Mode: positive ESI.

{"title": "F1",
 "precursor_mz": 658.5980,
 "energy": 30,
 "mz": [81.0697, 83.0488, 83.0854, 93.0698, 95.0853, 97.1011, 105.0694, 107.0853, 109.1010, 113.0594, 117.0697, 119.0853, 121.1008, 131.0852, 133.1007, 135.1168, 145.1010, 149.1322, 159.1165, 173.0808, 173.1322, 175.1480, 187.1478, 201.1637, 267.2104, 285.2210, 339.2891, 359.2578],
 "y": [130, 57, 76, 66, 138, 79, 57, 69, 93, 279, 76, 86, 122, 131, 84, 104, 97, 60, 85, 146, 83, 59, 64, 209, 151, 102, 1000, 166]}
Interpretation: Formula candidates: C39H80NO6+ 0.94. If right, neutral C39H76O6, [M+NH4]+. Assuming C39H80NO6+: assigned ions: 339.2891 C21H39O3+, 285.2210 C20H29O+, 267.2104 C20H27+, 201.1637 C15H21+, 187.1478 C14H19+, 175.1480 C13H19+, 173.1322 C13H17+, 173.0808 C8H13O4+, 159.1165 C12H15+, 149.1322 C11H17+, 145.1010 C11H13+, 135.1168 C10H15+, 133.1007 C10H13+, 131.0852 C10H11+, 121.1008 C9H13+, 119.0853 C9H11+, 117.0697 C9H9+, 113.0594 C6H9O2+, 109.1010 C8H13+, 107.0853 C8H11+, 105.0694 C8H9+, 97.1011 C7H13+, 95.0853 C7H11+, 93.0698 C7H9+, 83.0854 C6H11+, 83.0488 C5H7O+, 81.0697 C6H9+. The spectrum may be mixed. RT = 865 s

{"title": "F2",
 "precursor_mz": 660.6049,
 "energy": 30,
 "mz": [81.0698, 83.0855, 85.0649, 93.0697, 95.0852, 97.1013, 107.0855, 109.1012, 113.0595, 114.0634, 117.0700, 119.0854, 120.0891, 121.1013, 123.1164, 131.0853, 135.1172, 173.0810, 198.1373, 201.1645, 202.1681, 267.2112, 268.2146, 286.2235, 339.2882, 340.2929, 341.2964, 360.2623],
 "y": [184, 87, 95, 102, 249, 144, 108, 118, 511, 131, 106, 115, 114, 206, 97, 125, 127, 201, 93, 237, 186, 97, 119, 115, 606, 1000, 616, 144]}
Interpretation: Small ions: 173.0810 C8H13O4+, 131.0853 C10H11+, 123.1164 C9H15+, 121.1013 C9H13+, 119.0854 C9H11+, 117.0700 C9H9+, 113.0595 C6H9O2+, 109.1012 C8H13+, 107.0855 C8H11+, 97.1013 C7H13+, 95.0852 C7H11+, 93.0697 C7H9+, 85.0649 C5H9O+, 83.0855 C6H11+, 81.0698 C6H9+. The spectrum may be mixed. RT = 865 s

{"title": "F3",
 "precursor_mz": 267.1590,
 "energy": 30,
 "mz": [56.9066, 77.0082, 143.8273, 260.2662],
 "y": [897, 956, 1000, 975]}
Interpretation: Best ion formula, uncertain: C15H23O4+. This scan alone may not settle the call. Much of the strong signal is not assigned to this ion. RT = 866 s

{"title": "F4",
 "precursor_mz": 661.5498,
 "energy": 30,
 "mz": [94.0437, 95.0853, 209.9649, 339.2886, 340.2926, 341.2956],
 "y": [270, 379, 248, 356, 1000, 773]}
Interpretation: Best ion formula, uncertain: C40H73N2O5+. This ion alone may not settle the call. Much of the strong signal is not assigned to this ion. RT = 866 s

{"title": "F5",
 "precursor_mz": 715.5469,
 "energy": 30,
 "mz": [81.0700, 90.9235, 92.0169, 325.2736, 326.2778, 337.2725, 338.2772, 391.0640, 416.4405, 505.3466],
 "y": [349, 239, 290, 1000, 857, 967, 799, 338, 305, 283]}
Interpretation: The ion is C40H77NO7P+. The selected precursor is its M+1 isotope peak. The spectrum may be mixed. RT = 866 s

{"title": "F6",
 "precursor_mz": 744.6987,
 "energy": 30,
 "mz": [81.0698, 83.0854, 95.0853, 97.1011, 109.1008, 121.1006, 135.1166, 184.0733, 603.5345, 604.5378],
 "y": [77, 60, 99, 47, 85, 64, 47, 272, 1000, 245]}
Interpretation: Small ions: 121.1006 C9H13+, 109.1008 C8H13+, 95.0853 C7H11+, 83.0854 C6H11+, 81.0698 C6H9+. Formula candidates: C45H95NO4P+ 0.16. The spectrum may be mixed. RT = 866 s

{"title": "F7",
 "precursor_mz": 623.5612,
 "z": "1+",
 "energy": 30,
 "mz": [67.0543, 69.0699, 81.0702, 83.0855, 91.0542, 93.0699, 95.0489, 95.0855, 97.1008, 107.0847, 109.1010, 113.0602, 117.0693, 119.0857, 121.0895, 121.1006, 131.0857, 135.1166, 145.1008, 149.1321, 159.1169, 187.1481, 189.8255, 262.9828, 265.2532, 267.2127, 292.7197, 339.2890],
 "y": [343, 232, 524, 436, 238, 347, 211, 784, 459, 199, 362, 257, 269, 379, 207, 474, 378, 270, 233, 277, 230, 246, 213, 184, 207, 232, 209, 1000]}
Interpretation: Ion C39H75O5+, likely [M+H]+ of C39H74O5; structure open. Class: Glycerolipids. Confidence 0.81. The spectrum may be mixed. RT = 866 s.
Fragment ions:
339.2890 C21H39O3+
187.1481 C14H19+
159.1169 C12H15+
149.1321 C11H17+
145.1008 C11H13+
135.1166 C10H15+
131.0857 C10H11+
121.1006 C9H13+
119.0857 C9H11+
117.0693 C9H9+
113.0602 C6H9O2+
109.1010 C8H13+
107.0847 C8H11+
97.1008 C7H13+
95.0855 C7H11+
95.0489 C6H7O+
93.0699 C7H9+
91.0542 C7H7+
83.0855 C6H11+
81.0702 C6H9+
69.0699 C5H9+
67.0543 C5H7+

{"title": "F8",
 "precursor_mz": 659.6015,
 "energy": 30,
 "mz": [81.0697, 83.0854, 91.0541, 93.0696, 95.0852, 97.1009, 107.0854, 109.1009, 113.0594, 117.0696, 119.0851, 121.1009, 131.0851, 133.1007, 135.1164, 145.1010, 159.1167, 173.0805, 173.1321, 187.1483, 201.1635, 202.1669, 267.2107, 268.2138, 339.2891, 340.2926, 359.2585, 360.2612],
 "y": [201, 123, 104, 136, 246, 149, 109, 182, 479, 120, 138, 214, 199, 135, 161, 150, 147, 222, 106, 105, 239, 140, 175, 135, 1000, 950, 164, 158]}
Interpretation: Small ions: 173.1321 C13H17+, 173.0805 C8H13O4+, 159.1167 C12H15+, 145.1010 C11H13+, 135.1164 C10H15+, 133.1007 C10H13+, 131.0851 C10H11+, 121.1009 C9H13+, 119.0851 C9H11+, 117.0696 C9H9+, 113.0594 C6H9O2+, 109.1009 C8H13+, 107.0854 C8H11+, 97.1009 C7H13+, 95.0852 C7H11+, 93.0696 C7H9+, 91.0541 C7H7+, 83.0854 C6H11+, 81.0697 C6H9+. The spectrum may be mixed. RT = 865 s

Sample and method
Organism or sample type: Caenorhabditis elegans
MS platform: Thermo Orbitrap ID-X Tribrid
This injection: material: whole worms (day 1 adults); time: day 1 adult; medium: NGM plates with OP50, 51 mM NaCl; genotype: wild type; method: positive mode lipidomics, C18; sample source: C.Elegans tissue
Title: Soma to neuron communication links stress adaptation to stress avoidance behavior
